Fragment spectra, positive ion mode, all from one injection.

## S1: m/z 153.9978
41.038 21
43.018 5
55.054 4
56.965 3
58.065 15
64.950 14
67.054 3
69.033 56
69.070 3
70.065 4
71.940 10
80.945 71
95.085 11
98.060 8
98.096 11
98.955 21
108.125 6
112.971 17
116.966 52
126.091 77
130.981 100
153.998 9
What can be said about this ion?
Likely inorganic or metal-containing ion. (p = 0.80). It comes off at 384 s. CE 35.

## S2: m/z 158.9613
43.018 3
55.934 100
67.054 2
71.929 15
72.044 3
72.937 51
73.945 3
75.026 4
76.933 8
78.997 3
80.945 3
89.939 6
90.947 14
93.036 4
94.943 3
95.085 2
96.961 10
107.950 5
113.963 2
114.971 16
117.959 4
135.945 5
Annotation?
Likely inorganic or metal-containing ion. (p = 0.80). It comes off at 384 s. CE 35.

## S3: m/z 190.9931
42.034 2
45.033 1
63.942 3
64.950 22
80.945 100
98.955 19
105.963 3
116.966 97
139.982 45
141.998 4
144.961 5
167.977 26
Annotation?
Likely inorganic or metal-containing ion. (p = 0.80). It comes off at 385 s. CE 35.

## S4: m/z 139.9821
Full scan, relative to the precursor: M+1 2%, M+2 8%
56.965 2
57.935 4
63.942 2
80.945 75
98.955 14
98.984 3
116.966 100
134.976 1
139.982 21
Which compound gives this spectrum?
Likely inorganic or metal-containing ion. (p = 0.80). It comes off at 386 s. CE 35.

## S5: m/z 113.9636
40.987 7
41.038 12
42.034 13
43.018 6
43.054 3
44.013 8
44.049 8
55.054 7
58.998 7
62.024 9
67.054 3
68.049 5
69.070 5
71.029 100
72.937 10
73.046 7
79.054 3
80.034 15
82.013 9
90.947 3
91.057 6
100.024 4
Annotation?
No annotation. It comes off at 386 s. CE 35.

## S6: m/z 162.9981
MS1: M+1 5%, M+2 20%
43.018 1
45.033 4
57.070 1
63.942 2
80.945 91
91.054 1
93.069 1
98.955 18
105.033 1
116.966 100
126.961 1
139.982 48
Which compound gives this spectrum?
Likely inorganic or metal-containing ion. (p = 0.80). It comes off at 386 s. CE 35.

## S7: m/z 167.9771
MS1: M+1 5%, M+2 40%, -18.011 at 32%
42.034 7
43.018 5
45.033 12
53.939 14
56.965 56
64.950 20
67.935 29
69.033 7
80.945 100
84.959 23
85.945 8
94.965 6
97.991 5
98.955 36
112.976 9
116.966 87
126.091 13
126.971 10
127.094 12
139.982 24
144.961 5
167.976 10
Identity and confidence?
Likely inorganic or metal-containing ion. (p = 0.80). It comes off at 386 s. CE 35.

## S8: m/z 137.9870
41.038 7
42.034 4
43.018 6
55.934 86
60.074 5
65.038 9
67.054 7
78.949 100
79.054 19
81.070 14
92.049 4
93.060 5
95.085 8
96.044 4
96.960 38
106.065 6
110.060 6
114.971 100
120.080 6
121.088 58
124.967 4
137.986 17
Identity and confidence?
No annotation. It comes off at 387 s. CE 35.

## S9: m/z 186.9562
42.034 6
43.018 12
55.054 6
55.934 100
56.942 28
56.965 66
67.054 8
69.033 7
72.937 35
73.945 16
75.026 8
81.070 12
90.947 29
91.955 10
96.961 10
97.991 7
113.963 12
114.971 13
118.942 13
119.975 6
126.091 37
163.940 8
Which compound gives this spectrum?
Likely inorganic or metal-containing ion. (p = 0.65). It comes off at 387 s. CE 35.

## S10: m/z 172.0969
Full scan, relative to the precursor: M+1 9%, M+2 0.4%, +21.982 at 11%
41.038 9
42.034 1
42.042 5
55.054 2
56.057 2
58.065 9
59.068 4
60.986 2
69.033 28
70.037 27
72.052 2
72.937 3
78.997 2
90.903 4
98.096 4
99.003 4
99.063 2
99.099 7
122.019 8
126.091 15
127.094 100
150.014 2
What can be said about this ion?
Likely formula C8H13NO3 ([M+H]+, ion C8H14NO3+). Some main peaks are unassigned, so the spectrum may be mixed. It comes off at 387 s. CE 35.

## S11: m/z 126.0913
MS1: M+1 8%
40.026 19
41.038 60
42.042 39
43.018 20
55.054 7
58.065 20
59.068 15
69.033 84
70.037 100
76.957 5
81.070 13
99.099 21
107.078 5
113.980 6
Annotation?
Composition C7H12NO+; not identified further. (p = 0.98). It comes off at 387 s. CE 35.
Ranked candidates: N-(2-Hydroxypropyl)methacrylamide, C=C(C)C(=O)NCC(C)O as [M+H-H2O]+, p=0.06 | N-[(E)-prop-1-enyl]but-2-enamide, CC=CNC(=O)C=CC as [M+H]+, p=0.05 | something else, p=0.89
Fragment ions: 81.070: C6H9+ (CH3NO lost) | 69.033: C4H5O+ (C3H7N lost) | 58.065: C3H8N+ (C4H4O lost) | 55.054: C4H7+ (C3H5NO lost) | 43.018: C2H3O+ (C5H9N lost) | 41.038: C3H5+ (C4H7NO lost)

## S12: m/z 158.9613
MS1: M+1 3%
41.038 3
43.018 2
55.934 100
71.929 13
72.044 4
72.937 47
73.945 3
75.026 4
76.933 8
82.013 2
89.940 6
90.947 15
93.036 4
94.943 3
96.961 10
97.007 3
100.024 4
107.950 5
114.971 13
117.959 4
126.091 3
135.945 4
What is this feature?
Likely inorganic or metal-containing ion. (p = 0.80). It comes off at 388 s. CE 35.

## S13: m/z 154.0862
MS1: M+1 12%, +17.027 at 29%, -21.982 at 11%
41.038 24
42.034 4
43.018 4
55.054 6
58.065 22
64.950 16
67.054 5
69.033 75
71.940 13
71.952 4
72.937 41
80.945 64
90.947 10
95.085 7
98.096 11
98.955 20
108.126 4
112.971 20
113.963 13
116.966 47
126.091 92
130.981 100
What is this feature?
Composition C8H12NO2+; not identified further. Some main peaks are unassigned, so the spectrum may be mixed. It comes off at 388 s. CE 35.

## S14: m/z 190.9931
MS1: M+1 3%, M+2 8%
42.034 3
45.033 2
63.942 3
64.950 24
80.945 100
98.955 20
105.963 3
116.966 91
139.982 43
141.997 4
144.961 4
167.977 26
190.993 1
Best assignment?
Likely inorganic or metal-containing ion. (p = 0.80). It comes off at 388 s. CE 35.

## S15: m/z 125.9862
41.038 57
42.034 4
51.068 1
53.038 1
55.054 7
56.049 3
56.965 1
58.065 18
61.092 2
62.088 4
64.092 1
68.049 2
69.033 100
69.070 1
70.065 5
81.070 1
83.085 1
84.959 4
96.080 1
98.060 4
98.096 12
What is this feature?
Not annotated. The spectrum may be mixed. It comes off at 388 s. CE 35.

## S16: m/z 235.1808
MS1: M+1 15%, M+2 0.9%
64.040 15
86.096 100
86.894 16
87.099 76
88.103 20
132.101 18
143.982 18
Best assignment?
Likely formula C14H22N2O ([M+H]+, ion C14H23N2O+). Some main peaks are unassigned, so the spectrum may be mixed. It comes off at 388 s. CE 35.

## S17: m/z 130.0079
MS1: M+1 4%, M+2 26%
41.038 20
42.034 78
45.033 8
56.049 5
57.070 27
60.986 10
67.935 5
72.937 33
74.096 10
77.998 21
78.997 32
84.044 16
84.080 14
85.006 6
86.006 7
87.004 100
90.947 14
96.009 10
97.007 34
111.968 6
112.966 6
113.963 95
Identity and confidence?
No annotation. It comes off at 388 s. CE 35.

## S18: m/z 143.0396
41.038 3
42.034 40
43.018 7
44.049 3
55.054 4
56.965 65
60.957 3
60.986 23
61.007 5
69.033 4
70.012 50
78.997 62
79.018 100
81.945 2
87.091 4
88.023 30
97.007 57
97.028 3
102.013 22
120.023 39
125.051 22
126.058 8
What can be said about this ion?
Not annotated. It comes off at 389 s. CE 35.

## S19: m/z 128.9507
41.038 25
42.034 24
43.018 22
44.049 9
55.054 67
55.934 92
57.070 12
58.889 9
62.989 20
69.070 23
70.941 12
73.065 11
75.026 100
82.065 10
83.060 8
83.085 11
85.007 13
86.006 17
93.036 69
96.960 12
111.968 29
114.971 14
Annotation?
Unknown. It comes off at 389 s. CE 35.

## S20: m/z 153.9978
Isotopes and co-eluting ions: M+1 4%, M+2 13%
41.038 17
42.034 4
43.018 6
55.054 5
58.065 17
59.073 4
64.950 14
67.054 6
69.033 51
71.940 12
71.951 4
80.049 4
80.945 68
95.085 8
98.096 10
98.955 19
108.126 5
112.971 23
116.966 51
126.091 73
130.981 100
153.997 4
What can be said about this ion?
Likely inorganic or metal-containing ion. This scan alone may not settle the call. (p = 0.78). It comes off at 389 s. CE 35.

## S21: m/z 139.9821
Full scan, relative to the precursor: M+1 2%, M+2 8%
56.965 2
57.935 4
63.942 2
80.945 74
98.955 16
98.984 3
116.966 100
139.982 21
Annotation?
Likely inorganic or metal-containing ion. (p = 0.80). It comes off at 389 s. CE 35.

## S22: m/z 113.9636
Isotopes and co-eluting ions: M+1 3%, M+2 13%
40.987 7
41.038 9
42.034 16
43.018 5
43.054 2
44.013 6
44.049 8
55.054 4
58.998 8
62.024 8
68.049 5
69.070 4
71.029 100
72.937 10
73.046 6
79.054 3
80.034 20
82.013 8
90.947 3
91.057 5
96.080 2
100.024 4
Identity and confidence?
Not annotated. It comes off at 389 s. CE 35.

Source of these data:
Organism: Homo sapiens
Instrument: Thermo Orbitrap Fusion Lumos Tribrid
Material: bone marrow serum
Time: day 28 after CAR T infusion
Clinical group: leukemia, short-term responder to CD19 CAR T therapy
Treatment: CD19 CAR T cell therapy
Method: reversed-phase positive
Run details: outcome: Short term responders
Project: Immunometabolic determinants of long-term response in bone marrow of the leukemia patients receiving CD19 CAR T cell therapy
